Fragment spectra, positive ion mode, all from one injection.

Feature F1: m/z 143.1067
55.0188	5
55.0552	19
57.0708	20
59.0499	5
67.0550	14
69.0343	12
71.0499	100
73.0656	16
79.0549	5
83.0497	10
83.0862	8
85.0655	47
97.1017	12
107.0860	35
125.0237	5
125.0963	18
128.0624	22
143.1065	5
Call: Ion C8H15O2+, likely [M+H]+ of C8H14O2; structure open. Confidence 0.88. Energy setting: 27.5.
Peaks:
- 143.1065: precursor
- 125.0963: C8H13O+ (loss of H2O)
- 107.0860: C8H11+ (loss of 2 H2O)
- 97.1017: C7H13+ (loss of CH2O2)
- 85.0655: C5H9O+ (loss of C3H6O)
- 83.0862: C6H11+ (loss of C2H4O2)
- 83.0497: C5H7O+ (loss of C3H8O)
- 79.0549: C6H7+ (loss of C2H8O2)
- 73.0656: C4H9O+ (loss of C4H6O)
- 71.0499: C4H7O+ (loss of C4H8O)
- 69.0343: C4H5O+ (loss of C4H10O)
- 67.0550: C5H7+ (loss of C3H8O2)
- 59.0499: C3H7O+ (loss of C5H8O)
- 57.0708: C4H9+ (loss of C4H6O2)
- 55.0552: C4H7+ (loss of C4H8O2)
- 55.0188: C3H3O+ (loss of C5H12O)

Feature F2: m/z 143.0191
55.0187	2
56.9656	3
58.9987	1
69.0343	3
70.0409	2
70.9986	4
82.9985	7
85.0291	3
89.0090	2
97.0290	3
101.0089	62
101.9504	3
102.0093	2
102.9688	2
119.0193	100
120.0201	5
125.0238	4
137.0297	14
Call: Reads as magnesium adduct ion (MgC4H7O4+). Confidence 0.52. Energy setting: 27.5.

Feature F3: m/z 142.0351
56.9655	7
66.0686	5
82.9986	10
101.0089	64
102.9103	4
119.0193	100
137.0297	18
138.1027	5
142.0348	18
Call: Reads as magnesium adduct ion (MgC4H8NO3+). Confidence 0.95. Energy setting: 27.5.

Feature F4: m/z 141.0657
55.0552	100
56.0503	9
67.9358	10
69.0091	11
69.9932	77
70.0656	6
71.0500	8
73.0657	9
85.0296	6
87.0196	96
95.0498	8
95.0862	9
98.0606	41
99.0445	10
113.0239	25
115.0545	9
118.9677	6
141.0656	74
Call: Tentative composition C6H9N2O2+. Confidence 0.78. Energy setting: 27.5.
Peaks:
- 141.0656: precursor
- 99.0445: C5H7O2+ (loss of CH2N2)
- 98.0606: C5H8NO+ (loss of HNCO)
- 87.0196: C2H3N2O2+ (loss of C4H6)
- 85.0296: C4H5O2+ (loss of C2H4N2)
- 73.0657: C4H9O+ (loss of C2N2O)
- 71.0500: C4H7O+ (loss of C2H2N2O)
- 70.0656: C4H8N+ (loss of C2HNO2)
- 69.9932: C2NO2+ (loss of C4H9N)
- 69.0091: C2HN2O+ (loss of C4H8O)
- 56.0503: C3H6N+ (loss of C3H3NO2)
- 55.0552: C4H7+ (loss of C2H2N2O2)

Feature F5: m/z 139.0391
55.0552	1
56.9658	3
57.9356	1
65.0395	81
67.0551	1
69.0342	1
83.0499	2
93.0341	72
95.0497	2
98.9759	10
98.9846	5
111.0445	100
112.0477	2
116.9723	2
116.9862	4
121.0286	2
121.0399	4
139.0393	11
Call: Tentatively 3,4-Dihydroxybenzaldehyde, O=Cc1ccc(O)c(O)c1 (C7H6O3, [M+H]+). Confidence 0.58. Energy setting: 27.5.
Peaks:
- 139.0393: precursor
- 111.0445: C6H7O2+ (loss of CO)
- 93.0341: C6H5O+ (loss of CH2O2)
- 65.0395: C5H5+ (loss of C2H2O3)
Structure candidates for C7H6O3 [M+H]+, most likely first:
- 3,4-Dihydroxybenzaldehyde, O=Cc1ccc(O)c(O)c1: 0.58
- 2,3-Dihydroxybenzaldehyde, O=Cc1cccc(O)c1O: 0.06
- 2,5-Dihydroxybenzaldehyde, O=Cc1cc(O)ccc1O: 0.04
- other: 0.32

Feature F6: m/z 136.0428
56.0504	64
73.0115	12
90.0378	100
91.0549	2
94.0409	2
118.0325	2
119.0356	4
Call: Tentatively Homocysteine, NC(CCS)C(=O)O (C4H9NO2S, [M+H]+). Class: Carboxylic acids and derivatives. Confidence 0.51. Energy setting: 27.5.
Peaks:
- 90.0378: C3H8NS+ (loss of CH2O2)
- 73.0115: C3H5S+ (loss of CH5NO2)
- 56.0504: C3H6N+ (loss of CH4O2S)
Structure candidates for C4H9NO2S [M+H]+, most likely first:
- Homocysteine, NC(CCS)C(=O)O: 0.51
- other: 0.49

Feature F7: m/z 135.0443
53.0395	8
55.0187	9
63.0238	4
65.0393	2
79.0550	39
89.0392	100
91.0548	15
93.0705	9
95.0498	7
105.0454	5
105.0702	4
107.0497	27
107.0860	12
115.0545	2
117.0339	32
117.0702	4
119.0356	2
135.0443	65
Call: Ion C8H7O2+, likely [M+H]+ of C8H6O2; structure open. Confidence 0.81. Energy setting: 27.5.
Peaks:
- 135.0443: precursor
- 117.0339: C8H5O+ (loss of H2O)
- 107.0497: C7H7O+ (loss of CO)
- 91.0548: C7H7+ (loss of CO2)
- 89.0392: C7H5+ (loss of CH2O2)
- 79.0550: C6H7+ (loss of C2O2)
- 63.0238: C5H3+ (loss of C3H4O2)
- 55.0187: C3H3O+ (loss of C5H4O)
- 53.0395: C4H5+ (loss of C4H2O2)
Structure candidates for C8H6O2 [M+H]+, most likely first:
- Phthalide, O=C1OCc2ccccc21: 0.05
- cycloocta-2,5,7-triene-1,4-dione, O=c1ccccc(=O)cc1: 0.05
- 4H-1-benzofuran-2-one, O=C1C=C2CC=CC=C2O1: 0.04
- Phthalaldehyde, O=Cc1ccccc1C=O: 0.03
- other: 0.83

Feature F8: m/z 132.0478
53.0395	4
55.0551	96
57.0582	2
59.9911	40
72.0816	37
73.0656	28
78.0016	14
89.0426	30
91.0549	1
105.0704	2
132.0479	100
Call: Likely 4,4-dimethyl-1,3-oxazolidine-2-thione, CC1(C)COC(=S)N1 (C5H9NOS, [M+H]+). Class: Azolidines. Confidence 0.72. Energy setting: 27.5.
Peaks:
- 132.0479: precursor
- 89.0426: C4H9S+ (loss of HNCO)
- 78.0016: CH4NOS+ (loss of C4H6)
- 73.0656: C4H9O+ (loss of CHNS)
- 72.0816: C4H10N+ (loss of COS)
- 59.9911: CH2NS+ (loss of C4H8O)
- 55.0551: C4H7+ (loss of CH3NOS)
Structure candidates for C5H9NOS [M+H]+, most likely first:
- 4,4-dimethyl-1,3-oxazolidine-2-thione, CC1(C)COC(=S)N1: 0.72
- other: 0.28

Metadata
Organism listed for the study: Adiantum capillus-veneris
Mass spectrometer: Q Exactive
Dataset: Reference metabolome of Adiantum capillus-veneris, several tissues, redundant spectra removed
